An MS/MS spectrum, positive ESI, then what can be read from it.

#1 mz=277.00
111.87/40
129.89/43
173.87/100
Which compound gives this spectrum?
Likely inorganic or metal-containing ion. This scan alone may not settle the call. Estimated probability 0.78. It comes off at 579 s.

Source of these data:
Instrument: ABI Sciex 5600 TripleTOF
Sample: run type: standard; chromatography: Reversed phase; ACQUITY UPLC BEH C18 (100 x 2.1mm,1.7um); material: Blood (serum)
Data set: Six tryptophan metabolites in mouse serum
